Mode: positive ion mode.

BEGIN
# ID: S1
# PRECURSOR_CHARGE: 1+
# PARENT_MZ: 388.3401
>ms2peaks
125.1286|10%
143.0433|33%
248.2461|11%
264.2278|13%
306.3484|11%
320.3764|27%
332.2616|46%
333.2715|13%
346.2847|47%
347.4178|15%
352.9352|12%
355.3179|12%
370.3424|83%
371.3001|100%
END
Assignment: Ion formula probably C22H46NO4+. RT = 34.4 min

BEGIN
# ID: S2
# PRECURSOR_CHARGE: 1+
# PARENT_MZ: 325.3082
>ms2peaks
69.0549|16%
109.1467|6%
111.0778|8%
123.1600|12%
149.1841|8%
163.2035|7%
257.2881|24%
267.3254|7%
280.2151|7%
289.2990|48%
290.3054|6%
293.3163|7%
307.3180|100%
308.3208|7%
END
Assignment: Ion formula C21H41O2+; adduct and structure open. A better scan would help confirm this. RT = 34.3 min

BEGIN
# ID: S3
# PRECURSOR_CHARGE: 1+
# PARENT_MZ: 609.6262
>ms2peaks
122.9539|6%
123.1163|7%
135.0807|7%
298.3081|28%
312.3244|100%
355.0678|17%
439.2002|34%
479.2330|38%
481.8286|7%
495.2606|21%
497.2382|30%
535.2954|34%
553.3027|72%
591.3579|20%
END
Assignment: Low-mass fragments fit 135.0807 C9H11O+, 123.1163 C9H15+. No formula scored well. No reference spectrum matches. RT = 36.0 min

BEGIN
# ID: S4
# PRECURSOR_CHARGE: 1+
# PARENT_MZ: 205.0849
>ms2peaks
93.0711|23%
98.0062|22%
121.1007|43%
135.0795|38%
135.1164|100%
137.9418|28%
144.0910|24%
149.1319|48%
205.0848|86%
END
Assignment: Ion formula probably C12H13O3+. This spectrum alone may not be enough to confirm it. RT = 35.6 min

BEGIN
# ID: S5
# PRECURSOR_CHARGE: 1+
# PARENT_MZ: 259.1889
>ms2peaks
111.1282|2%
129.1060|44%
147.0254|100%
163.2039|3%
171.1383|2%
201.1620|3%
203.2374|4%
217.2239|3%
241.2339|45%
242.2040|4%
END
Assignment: Ion formula probably C14H27O4+. A better scan would help confirm this. Much of the strong signal is not assigned to this ion. RT = 34.5 min

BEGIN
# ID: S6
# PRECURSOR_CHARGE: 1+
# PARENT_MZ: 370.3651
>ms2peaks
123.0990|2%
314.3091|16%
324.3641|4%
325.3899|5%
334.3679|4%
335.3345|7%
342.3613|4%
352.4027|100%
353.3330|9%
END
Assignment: Ion formula probably C23H48NO2+. A better scan would help confirm this. Much of the strong signal is not assigned to this ion. RT = 36.8 min

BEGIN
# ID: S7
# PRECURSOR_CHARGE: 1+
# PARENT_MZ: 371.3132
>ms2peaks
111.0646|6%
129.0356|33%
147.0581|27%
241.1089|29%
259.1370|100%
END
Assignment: Ion formula C22H43O4+; adduct and structure open. A better scan would help confirm this. Much of the strong signal is not assigned to this ion. RT = 34.6 min

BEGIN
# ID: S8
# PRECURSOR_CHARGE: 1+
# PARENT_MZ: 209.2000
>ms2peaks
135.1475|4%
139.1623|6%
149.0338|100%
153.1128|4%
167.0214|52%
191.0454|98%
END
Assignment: Ion formula C13H25N2+; adduct and structure open. A better scan would help confirm this. Much of the strong signal is not assigned to this ion. RT = 35.1 min

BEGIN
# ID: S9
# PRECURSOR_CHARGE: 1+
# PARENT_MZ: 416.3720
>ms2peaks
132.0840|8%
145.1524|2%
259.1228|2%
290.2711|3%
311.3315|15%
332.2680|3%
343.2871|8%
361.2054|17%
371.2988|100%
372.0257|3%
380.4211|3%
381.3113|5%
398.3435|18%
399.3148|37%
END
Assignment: Ion formula C24H50NO4+; adduct and structure open. A better scan would help confirm this. Much of the strong signal is not assigned to this ion. RT = 33.7 min

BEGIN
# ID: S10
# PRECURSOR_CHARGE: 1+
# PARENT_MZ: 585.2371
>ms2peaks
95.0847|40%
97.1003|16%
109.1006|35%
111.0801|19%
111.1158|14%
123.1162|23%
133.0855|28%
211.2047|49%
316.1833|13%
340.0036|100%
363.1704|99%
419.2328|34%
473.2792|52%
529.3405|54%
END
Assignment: Low-mass fragments fit 133.0855 C6H13O3+, 123.1162 C9H15+, 111.1158 C8H15+, 111.0801 C7H11O+, 109.1006 C8H13+, 97.1003 C7H13+, 95.0847 C7H11+. Possible markers: 133.0855 (polyethylene glycol unit). No formula scored well. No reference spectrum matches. RT = 36.6 min

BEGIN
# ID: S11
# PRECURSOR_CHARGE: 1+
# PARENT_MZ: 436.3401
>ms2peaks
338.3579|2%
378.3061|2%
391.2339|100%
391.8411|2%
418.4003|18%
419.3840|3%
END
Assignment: Ion formula probably C26H46NO4+. A better scan would help confirm this. Much of the strong signal is not assigned to this ion. RT = 34.7 min

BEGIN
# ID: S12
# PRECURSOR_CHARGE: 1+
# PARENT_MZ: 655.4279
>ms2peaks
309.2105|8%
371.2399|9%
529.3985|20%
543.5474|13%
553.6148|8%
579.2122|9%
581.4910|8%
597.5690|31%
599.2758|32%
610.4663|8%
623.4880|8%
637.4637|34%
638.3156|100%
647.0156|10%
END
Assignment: Ion formula probably C38H59N2O7+. This ion alone may not settle the call. Much of the strong signal is not assigned to this ion. RT = 33.8 min

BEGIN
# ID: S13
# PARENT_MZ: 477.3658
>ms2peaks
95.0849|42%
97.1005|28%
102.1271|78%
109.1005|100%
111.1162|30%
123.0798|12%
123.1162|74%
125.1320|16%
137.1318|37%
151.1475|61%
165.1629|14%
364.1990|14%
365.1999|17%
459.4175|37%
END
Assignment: Formula candidates: C28H49N2O4+, score 0.64. Top candidate: [M+H]+ of C28H48N2O4. Under C28H49N2O4+: main product ions: 165.1629 C12H21+, 151.1475 C11H19+, 137.1318 C10H17+, 125.1320 C9H17+, 123.1162 C9H15+, 123.0798 C8H11O+, 111.1162 C8H15+, 109.1005 C8H13+, 102.1271 C6H16N+, 97.1005 C7H13+, 95.0849 C7H11+. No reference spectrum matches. RT = 36.4 min

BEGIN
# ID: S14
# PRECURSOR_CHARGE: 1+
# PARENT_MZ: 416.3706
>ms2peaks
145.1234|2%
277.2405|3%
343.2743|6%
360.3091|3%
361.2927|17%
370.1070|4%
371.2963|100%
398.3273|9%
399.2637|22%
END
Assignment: Ion formula probably C24H50NO4+. A better scan would help confirm this. Much of the strong signal is not assigned to this ion. RT = 34.6 min

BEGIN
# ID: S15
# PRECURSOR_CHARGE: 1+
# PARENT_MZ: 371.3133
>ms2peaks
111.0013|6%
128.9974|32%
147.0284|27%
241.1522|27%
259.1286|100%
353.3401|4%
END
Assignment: Ion formula C22H43O4+; adduct and structure open. A better scan would help confirm this. Much of the strong signal is not assigned to this ion. RT = 33.4 min

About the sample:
Sample origin: Homo sapiens
MS platform: LTQ Orbitrap Velos
Material: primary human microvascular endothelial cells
Time: 36 h
Treatment: icMERS-CoV infection
Method: lipidomics, positive mode, HSS T3 column, LTQ Orbitrap Velos
Extract: MPLEx chloroform phase (lipids)
Study: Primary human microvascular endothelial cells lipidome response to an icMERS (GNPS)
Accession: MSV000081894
